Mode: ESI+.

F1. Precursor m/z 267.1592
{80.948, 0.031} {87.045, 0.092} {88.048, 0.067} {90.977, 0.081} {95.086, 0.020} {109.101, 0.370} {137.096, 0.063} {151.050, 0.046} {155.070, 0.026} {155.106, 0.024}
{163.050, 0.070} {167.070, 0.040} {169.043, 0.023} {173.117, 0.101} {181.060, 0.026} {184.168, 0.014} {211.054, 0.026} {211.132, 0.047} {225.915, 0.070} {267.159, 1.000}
Likely formula C15H22O4 ([M+H]+, ion C15H23O4+). RT 314 s.
Assigned peaks: 87.045 C4H7O2+ loss of C11H16O2 | 95.086 C7H11+ loss of C8H12O4 | 109.101 C8H13+ loss of C7H10O4 | 137.096 C9H13O+ loss of C6H10O3 | 155.070 C8H11O3+ loss of C7H12O | 155.106 C9H15O2+ loss of C6H8O2 | 167.070 C9H11O3+ loss of C6H12O | 173.117 C9H17O3+ loss of C6H6O | 211.132 C12H19O3+ loss of C3H4O | 267.159 C15H23O4+ precursor

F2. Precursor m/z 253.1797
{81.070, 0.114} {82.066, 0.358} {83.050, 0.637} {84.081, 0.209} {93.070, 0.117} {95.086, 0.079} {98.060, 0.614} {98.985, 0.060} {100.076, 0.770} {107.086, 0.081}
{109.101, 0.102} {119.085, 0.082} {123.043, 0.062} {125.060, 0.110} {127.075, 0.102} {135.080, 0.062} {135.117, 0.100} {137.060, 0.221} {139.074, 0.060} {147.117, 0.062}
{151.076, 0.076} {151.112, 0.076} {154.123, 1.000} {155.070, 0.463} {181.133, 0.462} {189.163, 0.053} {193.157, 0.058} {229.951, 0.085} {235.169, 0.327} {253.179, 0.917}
Precursor loses H2O to 235.169. Fragments with one fitting formula: 147.117 C11H15+, 135.117 C10H15+, 119.085 C9H11+, 109.101 C8H13+, 107.086 C8H11+, 95.086 C7H11+, 93.070 C7H9+, 81.070 C6H9+. Formula: undetermined. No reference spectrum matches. RT 318 s.

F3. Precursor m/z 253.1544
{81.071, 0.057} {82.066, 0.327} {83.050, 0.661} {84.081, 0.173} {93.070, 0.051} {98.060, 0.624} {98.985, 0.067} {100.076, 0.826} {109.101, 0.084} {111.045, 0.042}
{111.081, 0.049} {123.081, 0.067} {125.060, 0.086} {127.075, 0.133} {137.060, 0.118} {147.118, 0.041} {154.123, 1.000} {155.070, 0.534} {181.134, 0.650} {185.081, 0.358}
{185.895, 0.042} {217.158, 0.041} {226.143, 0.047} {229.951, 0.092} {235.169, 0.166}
Best ion formula, uncertain: C13H21N2O3+. This ion alone may not settle the call. RT 320 s.
Assigned peaks: 81.071 C6H9+ loss of C7H12N2O3 | 82.066 C5H8N+ loss of C8H13NO3 | 83.050 C5H7O+ loss of C8H14N2O2 | 84.081 C5H10N+ loss of C8H11NO3 | 93.070 C7H9+ loss of C6H12N2O3 | 98.060 C5H8NO+ loss of C8H13NO2 | 100.076 C5H10NO+ loss of C8H11NO2 | 109.101 C8H13+ loss of C5H8N2O3 | 111.045 C6H7O2+ loss of C7H14N2O | 111.081 C7H11O+ loss of C6H10N2O2 | 123.081 C8H11O+ loss of C5H10N2O2 | 125.060 C7H9O2+ loss of C6H12N2O | 127.075 C7H11O2+ loss of C6H10N2O | 137.060 C8H9O2+ loss of C5H12N2O | 147.118 C11H15+ loss of C2H6N2O3 | 154.123 C9H16NO+ loss of C4H5NO2 | 155.070 C8H11O3+ loss of C5H10N2 | 181.134 C10H17N2O+ loss of C3H4O2 | 226.143 C12H20NO3+ loss of HCN

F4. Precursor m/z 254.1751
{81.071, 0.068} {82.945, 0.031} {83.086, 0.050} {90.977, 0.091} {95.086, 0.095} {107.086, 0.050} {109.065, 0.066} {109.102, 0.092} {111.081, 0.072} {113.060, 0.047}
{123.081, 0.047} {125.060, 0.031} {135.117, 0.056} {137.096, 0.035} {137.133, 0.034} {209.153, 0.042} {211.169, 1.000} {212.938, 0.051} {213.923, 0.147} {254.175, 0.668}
Best ion formula, uncertain: C14H24NO3+. RT 368 s.
Assigned peaks: 81.071 C6H9+ loss of C8H15NO3 | 83.086 C6H11+ loss of C8H13NO3 | 95.086 C7H11+ loss of C7H13NO3 | 107.086 C8H11+ loss of C6H13NO3 | 109.065 C7H9O+ loss of C7H15NO2 | 109.102 C8H13+ loss of C6H11NO3 | 111.081 C7H11O+ loss of C7H13NO2 | 113.060 C6H9O2+ loss of C8H15NO | 123.081 C8H11O+ loss of C6H13NO2 | 135.117 C10H15+ loss of C4H9NO3 | 209.153 C13H21O2+ loss of CH3NO | 211.169 C13H23O2+ loss of HNCO | 254.175 C14H24NO3+ precursor

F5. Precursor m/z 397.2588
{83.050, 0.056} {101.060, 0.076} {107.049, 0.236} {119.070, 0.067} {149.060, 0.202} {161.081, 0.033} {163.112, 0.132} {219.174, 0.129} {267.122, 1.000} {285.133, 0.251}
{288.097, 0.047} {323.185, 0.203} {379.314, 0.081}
Likely CC(C)(C)c1cc(CCC(=O)OCC(CO)(CO)CO)cc(C(C)(C)C)c1O (C22H36O6, [M+H]+). RT 371 s.
Assigned peaks: 83.050 C5H7O+ | 101.060 C5H9O2+ | 107.049 C7H7O+ hydroxybenzyl | 119.070 C5H11O3+ (*CC(CO)(CO)CO) | 149.060 C9H9O2+ | 163.112 C11H15O+ | 219.174 C15H23O+ (*Cc1cc(C(C)(C)C)c(O)c(C(C)(C)C)c1) | 267.122 C14H19O5+ loss of C8H18O | 285.133 C14H21O6+ loss of C8H16 | 323.185 C18H27O5+ loss of C4H10O
Candidates for C22H36O6 [M+H]+, with the chance of each: 0.73 CC(C)(C)c1cc(CCC(=O)OCC(CO)(CO)CO)cc(C(C)(C)C)c1O | 0.27 none of these

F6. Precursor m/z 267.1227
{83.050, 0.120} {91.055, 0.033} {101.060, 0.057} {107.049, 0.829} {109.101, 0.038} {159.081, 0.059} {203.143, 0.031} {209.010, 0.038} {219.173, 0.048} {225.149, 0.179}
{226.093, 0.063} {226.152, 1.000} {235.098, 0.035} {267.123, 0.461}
The ion is C14H19O5+. This ion alone may not settle the call. RT 372 s.

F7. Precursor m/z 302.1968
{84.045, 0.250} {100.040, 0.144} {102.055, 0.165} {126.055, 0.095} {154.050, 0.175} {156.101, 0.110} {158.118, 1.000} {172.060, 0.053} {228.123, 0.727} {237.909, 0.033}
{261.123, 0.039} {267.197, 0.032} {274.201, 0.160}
Likely formula C15H27NO5 ([M+H]+, ion C15H28NO5+). RT 375 s.
Assigned peaks: 84.045 C4H6NO+ | 100.040 C4H6NO2+ | 102.055 C4H8NO2+ | 126.055 C6H8NO2+ loss of C9H20O3 | 154.050 C7H8NO3+ loss of C8H20O2 | 156.101 C8H14NO2+ loss of C7H14O3 | 158.118 C8H16NO2+ loss of C7H12O3 | 172.060 C7H10NO4+ loss of C8H18O | 228.123 C11H18NO4+ loss of C4H10O | 274.201 C14H28NO4+ loss of CO

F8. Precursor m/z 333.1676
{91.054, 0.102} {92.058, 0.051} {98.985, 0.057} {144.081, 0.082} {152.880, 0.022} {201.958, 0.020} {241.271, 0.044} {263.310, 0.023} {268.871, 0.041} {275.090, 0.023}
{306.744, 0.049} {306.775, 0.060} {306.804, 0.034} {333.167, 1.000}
Best ion formula, uncertain: C17H26NaO5+. This ion alone may not settle the call. RT 376 s.

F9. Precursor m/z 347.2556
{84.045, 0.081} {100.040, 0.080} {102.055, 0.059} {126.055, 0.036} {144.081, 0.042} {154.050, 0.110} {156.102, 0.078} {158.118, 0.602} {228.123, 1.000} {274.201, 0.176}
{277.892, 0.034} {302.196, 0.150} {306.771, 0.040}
Best ion formula, uncertain: C20H36NaO3+. This ion alone may not settle the call. Some main peaks are unassigned, so the spectrum may be mixed. RT 377 s.

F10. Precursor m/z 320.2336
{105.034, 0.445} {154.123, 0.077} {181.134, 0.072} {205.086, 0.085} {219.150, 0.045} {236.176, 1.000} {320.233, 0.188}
Candidate ion formulas, none certain: C18H30N3O2+ 0.74. Top candidate: [M+H]+ of C18H29N3O2. Under C18H30N3O2+: fragments: 236.176 C13H22N3O+, 219.150 C13H19N2O+, 181.134 C10H17N2O+, 154.123 C9H16NO+, 105.034 C7H5O+. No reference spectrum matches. RT 378 s.

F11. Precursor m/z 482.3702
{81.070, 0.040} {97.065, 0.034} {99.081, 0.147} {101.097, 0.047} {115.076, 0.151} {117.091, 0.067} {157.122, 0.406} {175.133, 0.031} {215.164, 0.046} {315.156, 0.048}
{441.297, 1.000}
Likely formula C24H48O8 ([M+NH4]+, ion C24H52NO8+). Some main peaks are unassigned, so the spectrum may be mixed. RT 380 s.

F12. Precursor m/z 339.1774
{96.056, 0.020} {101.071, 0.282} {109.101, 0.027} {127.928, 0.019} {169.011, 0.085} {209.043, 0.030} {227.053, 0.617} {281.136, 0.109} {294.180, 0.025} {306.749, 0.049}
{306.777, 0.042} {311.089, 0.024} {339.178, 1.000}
Likely formula C16H28O6 ([M+Na]+, ion C16H28NaO6+). RT 384 s.
Assigned peaks: 109.101 C8H13+ | 169.011 C5H6NaO5+ loss of C11H22O | 209.043 C8H10NaO5+ loss of C8H18O | 227.053 C8H12NaO6+ loss of C8H16 | 281.136 C13H22NaO5+ loss of C3H6O | 339.178 C16H28NaO6+ precursor

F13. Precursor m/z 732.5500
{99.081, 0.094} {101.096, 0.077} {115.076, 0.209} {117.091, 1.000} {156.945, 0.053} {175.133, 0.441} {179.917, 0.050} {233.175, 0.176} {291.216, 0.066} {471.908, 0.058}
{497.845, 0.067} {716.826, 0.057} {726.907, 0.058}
Likely PPG (12), CC(O)COC(C)COC(C)COC(C)COC(C)COC(C)COC(C)COC(C)COC(C)COC(C)COC(C)COC(C)CO (C36H74O13, [M+NH4]+). RT 385 s.
Assigned peaks: 99.081 C6H11O+ | 101.096 C6H13O+ | 115.076 C6H11O2+ | 117.091 C6H13O2+ | 175.133 C9H19O3+ | 233.175 C12H25O4+ | 291.216 C15H31O5+
Candidates for C36H74O13 [M+NH4]+, with the chance of each: 0.88 PPG (12), CC(O)COC(C)COC(C)COC(C)COC(C)COC(C)COC(C)COC(C)COC(C)COC(C)COC(C)COC(C)CO | 0.12 none of these

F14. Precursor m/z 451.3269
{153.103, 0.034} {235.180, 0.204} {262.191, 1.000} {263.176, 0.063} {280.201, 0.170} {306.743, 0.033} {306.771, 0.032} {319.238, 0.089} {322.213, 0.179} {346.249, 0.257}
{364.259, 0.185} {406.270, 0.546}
Precursor loses C2H7N to 406.270. Candidate ion formulas, none certain: C24H43N4O4+ 0.19. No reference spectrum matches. RT 385 s.

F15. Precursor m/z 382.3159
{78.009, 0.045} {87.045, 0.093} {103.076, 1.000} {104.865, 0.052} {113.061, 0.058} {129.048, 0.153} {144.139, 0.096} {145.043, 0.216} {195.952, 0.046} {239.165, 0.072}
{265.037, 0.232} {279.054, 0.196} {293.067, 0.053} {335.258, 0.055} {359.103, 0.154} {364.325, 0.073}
Likely formula C19H40O6 ([M+NH4]+, ion C19H44NO6+). This scan alone may not settle the call. RT 386 s.
Assigned peaks: 87.045 C4H7O2+ | 103.076 C5H11O2+ | 113.061 C6H9O2+
Candidates for C19H40O6 [M+NH4]+, with the chance of each: 0.30 3,6,9,12,15-Pentaoxatetracosan-1-ol, CCCCCCCCCOCCOCCOCCOCCOCCO | 0.05 CC(C)CCCCCCOCCOCCOCCOCCOCCO | 0.03 CCCCCC(C)CCOCCOCCOCCOCCOCCO | 0.62 none of these

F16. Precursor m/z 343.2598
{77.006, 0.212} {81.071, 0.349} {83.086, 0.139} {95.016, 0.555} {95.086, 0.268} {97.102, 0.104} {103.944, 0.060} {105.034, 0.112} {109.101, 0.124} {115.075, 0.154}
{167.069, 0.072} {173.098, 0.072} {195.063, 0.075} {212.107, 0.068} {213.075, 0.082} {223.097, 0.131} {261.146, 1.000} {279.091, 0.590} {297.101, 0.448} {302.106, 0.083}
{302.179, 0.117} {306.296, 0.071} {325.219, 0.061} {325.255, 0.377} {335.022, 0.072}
Fragments with one fitting formula: 109.101 C8H13+, 97.102 C7H13+, 95.086 C7H11+, 83.086 C6H11+, 81.071 C6H9+. Formula: undetermined. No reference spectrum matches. RT 390 s.

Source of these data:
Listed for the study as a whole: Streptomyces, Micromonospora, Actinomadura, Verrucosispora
Mass spectrometer: Q Exactive
Time: 7 days
Strain: PTE-085
Method: Q Exactive, C18, positive mode
Material: bacterial culture crude extract
Extract: ethyl acetate
Medium: medium A1
Title: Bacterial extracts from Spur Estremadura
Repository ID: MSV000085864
